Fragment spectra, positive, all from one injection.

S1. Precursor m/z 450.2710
LARGE | 125.0961 [C8H13O+] 189.1127 [C9H17O4+] 227.1281 [C12H19O4+] 245.1393 [C12H21O5+] 415.2341 [C21H35O8+]
MEDIUM | 97.1029 [C7H13+] 171.1018 [C9H15O3+] 228.1314 397.2230 [C21H33O7+]
SMALL | 126.0995 153.0913 [C9H13O2+] 190.1180 246.1426 447.2745
Result: Ion formula probably C21H40NO9+. Retention 294 s.

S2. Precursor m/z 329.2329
LARGE | 105.0345 [C7H5O+] 149.0600 [C9H9O2+]
MEDIUM | 109.1006 [C8H13+] 139.1123 [C9H15O+] 157.1217 [C9H17O2+] 193.1222 293.2130 [C18H29O3+]
SMALL | 93.0710 [C7H9+] 125.0982 [C8H13O+] 133.1017 [C10H13+] 149.0983 [C10H13O+] 155.1048 173.1184 [C9H17O3+] 275.2025 [C18H27O2+]
Result: Tentatively the lipid FA 18:2;O3 (C18H32O5, [M+H]+). Retention 297 s.

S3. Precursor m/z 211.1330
LARGE | 105.0343 [C7H5O+] 149.0610 [C9H9O2+]
MEDIUM | 95.0489 [C6H7O+]
SMALL | 79.0560 81.0359 81.0705 [C6H9+] 91.0550 [C7H7+] 105.0704 [C8H9+] 106.0382 131.0867 [C10H11+] 133.0987 149.0179
Result: C12H19O3+; most likely C12H18O3 as [M+H]+. No structure assigned. Retention 299 s.

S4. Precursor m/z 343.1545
LARGE | 105.0346 [C7H5O+] 163.0754 [C10H11O2+]
MEDIUM | 164.0788 179.0699 [C10H11O3+]
SMALL | 109.0983 135.0844 139.1139 [C9H15O+] 149.0600 [C9H9O2+] 149.0949 [C10H13O+] 167.1068 [C10H15O2+] 175.1157 211.1337 [C12H19O3+] 229.0754 293.2077
Result: [M+H]+ of C20H22O5; best candidate, uncertain: Di(propylene glycol) dibenzoate, CC(COCC(C)OC(=O)c1ccccc1)OC(=O)c1ccccc1. Class: Benzene and substituted derivatives. Retention 300 s.
Possible structures for C20H22O5 [M+H]+ (probability): Di(propylene glycol) dibenzoate, CC(COCC(C)OC(=O)c1ccccc1)OC(=O)c1ccccc1 (0.57); 2-(2-benzoyloxypropoxy)propyl benzoate, CC(COC(=O)c1ccccc1)OCC(C)OC(=O)c1ccccc1 (0.11); 3-(3-benzoyloxypropoxy)propyl benzoate, O=C(OCCCOCCCOC(=O)c1ccccc1)c1ccccc1 (0.10); 2-(1-benzoyloxypropan-2-yloxy)propyl benzoate, CC(COC(=O)c1ccccc1)OC(C)COC(=O)c1ccccc1 (0.09); not listed (0.13)

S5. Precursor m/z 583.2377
LARGE | 201.1280 [C14H17O+] 403.1748 [C20H28NaO7+] 463.1952 523.2173 583.2369 [C26H40NaO13+ precursor]
MEDIUM | 143.0842 267.1592 283.1335 337.1045 343.1522 [C18H24NaO5+] 464.1980 524.2202 580.3569 581.3604
Result: Ion formula probably C26H40NaO13+. Retention 302 s.

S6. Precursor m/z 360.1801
LARGE | 105.0343 [C7H5O+] 163.0759 [C10H11O2+]
MEDIUM | 149.0602 [C9H9O2+] 164.0786
SMALL | 105.0722 107.0865 [C8H11+] 133.0990 179.0714 [C10H11O3+] 229.0788
Result: [M+NH4]+ of C20H22O5; best candidate, uncertain: Di(propylene glycol) dibenzoate, CC(COCC(C)OC(=O)c1ccccc1)OC(=O)c1ccccc1. Class: Benzene and substituted derivatives. Retention 303 s.
Possible structures for C20H22O5 [M+NH4]+ (probability): Di(propylene glycol) dibenzoate, CC(COCC(C)OC(=O)c1ccccc1)OC(=O)c1ccccc1 (0.61); 2-(2-benzoyloxypropoxy)propyl benzoate, CC(COC(=O)c1ccccc1)OCC(C)OC(=O)c1ccccc1 (0.14); 2-(1-benzoyloxypropan-2-yloxy)propyl benzoate, CC(COC(=O)c1ccccc1)OC(C)COC(=O)c1ccccc1 (0.06); 3-(3-benzoyloxypropoxy)propyl benzoate, O=C(OCCCOCCCOC(=O)c1ccccc1)c1ccccc1 (0.04); not listed (0.15)

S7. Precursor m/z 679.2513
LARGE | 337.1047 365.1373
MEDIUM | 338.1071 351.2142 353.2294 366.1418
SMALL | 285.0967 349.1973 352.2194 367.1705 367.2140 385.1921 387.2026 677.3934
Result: Tentative formulas, best first: C40H39O10+ (94% of fragment height). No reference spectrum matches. Retention 303 s.

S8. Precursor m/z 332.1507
LARGE | 149.0603 [C9H9O2+ (*CCOC(=O)c1ccccc1)] 165.0546 [C9H9O3+ (*OCCOC(=O)c1ccccc1)]
MEDIUM | 105.0343 [C7H5O+ benzoyl] 121.0285 [C7H5O2+ (*OC(=O)c1ccccc1)]
SMALL | 81.0682 106.0375 121.1000 122.0326 150.0630 166.0590
Result: Likely Diethylene glycol dibenzoate, O=C(OCCOCCOC(=O)c1ccccc1)c1ccccc1 (C18H18O5, [M+NH4]+). Class: Benzene and substituted derivatives. This scan alone may not settle the call. Retention 313 s.
Possible structures for C18H18O5 [M+NH4]+ (probability): Diethylene glycol dibenzoate, O=C(OCCOCCOC(=O)c1ccccc1)c1ccccc1 (0.85); not listed (0.15)

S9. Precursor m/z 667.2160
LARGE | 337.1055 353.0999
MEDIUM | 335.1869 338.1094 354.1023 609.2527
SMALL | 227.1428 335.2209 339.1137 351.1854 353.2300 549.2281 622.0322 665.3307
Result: Tentative formulas, best first: C38H35O11+ (79% of fragment height). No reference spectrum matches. Retention 314 s.

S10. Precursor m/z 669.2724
LARGE | 337.1049 353.1012 609.2509 [C28H42NaO13+] 669.2743 [C30H46NaO15+ precursor]
MEDIUM | 227.1430 337.1995 338.1078 353.1922 354.1020 489.2109 [C24H34NaO9+] 549.2327 550.2340 610.2551 622.0300
Result: Ion formula probably C30H46NaO15+. Retention 316 s.

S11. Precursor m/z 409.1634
LARGE | 409.1623 [C22H26NaO6+ precursor]
SMALL | 93.0697 [C7H9+] 105.0714 [C8H9+] 123.0408 [C5H8NaO2+] 125.0982 [C8H13O+] 149.0267 153.0907 289.1039 [C14H18NaO5+] 309.1776 407.2424
Result: Ion formula probably C22H26NaO6+. Retention 320 s.

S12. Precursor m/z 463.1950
LARGE | 463.1934 [C22H32NaO9+ precursor]
MEDIUM | 347.1097 [C16H20NaO7+]
SMALL | 125.0945 135.1201 149.0607 [C9H9O2+] 227.1296 [C12H19O4+] 233.0776 [C11H14NaO4+] 243.0824 245.1400 [C12H21O5+] 255.1634 348.1164 461.2180 461.2494 461.2906
Result: Ion formula probably C22H32NaO9+. Retention 322 s.

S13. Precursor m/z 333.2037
LARGE | 105.0344 [C7H5O+] 149.0601 [C9H9O2+]
MEDIUM | 150.0634
SMALL | 81.0713 95.0855 106.0378 125.0971 137.1323 151.0632 215.0204 219.0538 285.0639 331.1974 333.2063 [C20H29O4+ precursor]
Result: Ion formula probably C20H29O4+. This scan alone may not settle the call. Retention 328 s.

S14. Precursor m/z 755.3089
LARGE | 695.2889 [C32H48NaO15+] 755.3098 [C34H52NaO17+ precursor]
MEDIUM | 253.1589 635.2687 696.2914
SMALL | 195.1182 [C15H15+] 313.1782 314.1822 409.1632 409.2575 455.2018 [C24H32NaO7+] 575.2469 [C28H40NaO11+] 636.2716 697.3007
Result: Ion formula probably C34H52NaO17+. Retention 332 s.

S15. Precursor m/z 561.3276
LARGE | 125.0954 [C8H13O+] 157.0879 [C8H13O3+] 175.0953 [C8H15O4+] 189.1118 [C9H17O4+] 213.1111 [C11H17O4+] 227.1271 [C12H19O4+] 245.1385 [C12H21O5+] 355.2081 [C19H31O6+] 369.1946 [C19H29O7+] 369.2244 [C20H33O6+] 373.2202 [C19H33O7+] 387.2357 [C20H35O7+] 543.3141 [C28H47O10+] 559.3209
Result: Ion formula probably C28H49O11+. Retention 332 s.

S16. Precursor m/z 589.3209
LARGE | 125.0975 [C8H13O+] 189.1119 [C9H17O4+] 213.1116 [C11H17O4+] 227.1284 [C12H19O4+] 383.2070 [C20H31O7+] 397.2207 [C21H33O7+] 401.2179 [C20H33O8+]
MEDIUM | 157.0862 [C8H13O3+] 171.1018 [C9H15O3+] 175.0972 [C8H15O4+] 245.1382 [C12H21O5+] 415.2305 [C21H35O8+] 553.3032 [C29H45O10+] 571.3146 [C29H47O11+]
Result: Ion formula probably C29H49O12+. Retention 337 s.

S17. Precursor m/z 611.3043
LARGE | 611.3050 [C29H48NaO12+ precursor]
MEDIUM | 423.2026
SMALL | 149.0596 [C9H9O2+] 165.0909 197.0797 211.0927 [C9H16NaO4+] 217.0460 [C10H10NaO4+] 227.1315 262.1144 267.1586 337.1045 424.2045 437.2122 [C21H34NaO8+] 609.3223
Result: Ion formula probably C29H48NaO12+. Retention 339 s.

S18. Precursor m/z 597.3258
LARGE | 595.3446 597.3256 [C29H50NaO11+ precursor]
MEDIUM | 409.2193 437.2177 [C21H34NaO8+]
SMALL | 125.0955 189.1146 [C9H17O4+] 211.0942 [C9H16NaO4+] 227.1298 [C12H19O4+] 351.2069 387.2348 407.0640 410.2240 594.3290 595.2152
Result: Ion formula C29H50NaO11+; adduct and structure open. Class: Glycerolipids. Retention 343 s.

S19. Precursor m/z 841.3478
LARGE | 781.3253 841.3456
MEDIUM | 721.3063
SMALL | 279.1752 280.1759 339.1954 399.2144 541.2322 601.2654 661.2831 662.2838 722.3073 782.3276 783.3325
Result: Precursor loses C2H4O2 to 781.3253, C6H12O6 to 661.2831. Formula: undetermined. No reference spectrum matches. Retention 344 s.

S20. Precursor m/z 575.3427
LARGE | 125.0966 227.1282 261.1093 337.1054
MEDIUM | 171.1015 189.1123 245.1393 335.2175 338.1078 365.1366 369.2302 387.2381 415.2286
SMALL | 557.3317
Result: Ion formula probably C29H51O11+. Some main peaks are unassigned, so the spectrum may be mixed. Retention 345 s.

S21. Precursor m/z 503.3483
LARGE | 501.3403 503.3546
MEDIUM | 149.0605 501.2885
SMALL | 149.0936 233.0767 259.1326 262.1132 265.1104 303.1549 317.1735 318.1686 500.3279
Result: Ion formula probably C29H47N2O5+. This ion alone may not settle the call. Retention 347 s.

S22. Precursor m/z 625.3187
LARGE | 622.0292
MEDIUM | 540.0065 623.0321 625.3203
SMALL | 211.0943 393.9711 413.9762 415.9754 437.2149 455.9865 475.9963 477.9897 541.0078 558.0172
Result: Ion formula probably C30H50NaO12+. This scan alone may not settle the call. Some main peaks are unassigned, so the spectrum may be mixed. Retention 348 s.

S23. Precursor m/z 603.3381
LARGE | 125.0965 [C8H13O+] 189.1127 [C9H17O4+] 227.1285 [C12H19O4+] 397.2231 [C21H33O7+] 415.2331 [C21H35O8+]
MEDIUM | 153.0921 [C9H13O2+] 171.1019 [C9H15O3+] 228.1306 245.1367 [C12H21O5+] 365.1359 398.2280 416.2371 567.3155 [C30H47O10+] 585.3281 [C30H49O11+]
Result: Ion formula probably C30H51O12+. This ion alone may not settle the call. Retention 350 s.

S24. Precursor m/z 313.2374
LARGE | 105.0343 [C7H5O+] 149.0596 [C9H9O2+]
MEDIUM | 179.1436 [C12H19O+] 295.2267 [C18H31O3+]
SMALL | 81.0702 [C6H9+] 91.0547 [C7H7+] 107.0865 [C8H11+] 109.1026 [C8H13+] 133.1009 [C10H13+] 147.1171 [C11H15+] 150.0633 151.1148 165.1278 [C11H17O+] 277.2169 [C18H29O2+]
Result: Ion formula C18H33O4+; adduct and structure open. This scan alone may not settle the call. Retention 353 s.

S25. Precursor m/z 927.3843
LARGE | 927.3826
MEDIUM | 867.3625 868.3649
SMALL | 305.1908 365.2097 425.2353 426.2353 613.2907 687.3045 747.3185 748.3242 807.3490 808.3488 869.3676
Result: Precursor loses C2H4O2 to 867.3625, C6H12O6 to 747.3185. Formula: undetermined. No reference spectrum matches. Retention 355 s.

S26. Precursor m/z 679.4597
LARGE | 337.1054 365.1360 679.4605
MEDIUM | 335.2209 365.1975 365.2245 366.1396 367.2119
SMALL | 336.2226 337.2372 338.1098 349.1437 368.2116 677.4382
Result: Tentative formulas, best first: C42H63O7+ (93% of fragment height). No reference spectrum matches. Retention 357 s.

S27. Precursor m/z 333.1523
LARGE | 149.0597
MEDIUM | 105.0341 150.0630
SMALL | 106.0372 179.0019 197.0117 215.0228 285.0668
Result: [M+NH4]+ of C18H18O5; best candidate, uncertain: Diethylene glycol dibenzoate, O=C(OCCOCCOC(=O)c1ccccc1)c1ccccc1. The selected precursor is its M+1 isotope peak. Retention 360 s.

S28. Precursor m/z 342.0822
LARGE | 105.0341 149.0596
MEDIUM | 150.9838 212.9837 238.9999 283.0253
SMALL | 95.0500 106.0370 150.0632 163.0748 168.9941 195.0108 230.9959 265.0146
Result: Probably not a sample metabolite as such: calcium adduct ion, CaC17H19N2OCl+. Retention 361 s.

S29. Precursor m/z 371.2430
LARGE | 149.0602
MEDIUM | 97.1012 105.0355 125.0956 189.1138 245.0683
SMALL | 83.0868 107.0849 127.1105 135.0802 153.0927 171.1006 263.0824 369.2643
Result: Tentative formulas, best first: C20H35O6+ (74% of fragment height). Top candidate: [M+H]+ of C20H34O6. If C20H35O6+: fragments: 189.1138 C9H17O4+, 171.1006 C9H15O3+, 153.0927 C9H13O2+, 149.0602 C9H9O2+, 135.0802 C9H11O+, 127.1105 C8H15O+, 125.0956 C8H13O+, 107.0849 C8H11+, 105.0355 C7H5O+, 97.1012 C7H13+, 83.0868 C6H11+. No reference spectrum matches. Retention 369 s.

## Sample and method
Organism or sample type: Homo sapiens
Instrument: maXis
Preparation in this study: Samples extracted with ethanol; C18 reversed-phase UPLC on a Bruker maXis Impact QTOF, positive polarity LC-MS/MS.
Material: skin swab
Method: C18 RP-UPLC maXis Impact positive mode
Clinical group: healthy late preterm infant
Keywords: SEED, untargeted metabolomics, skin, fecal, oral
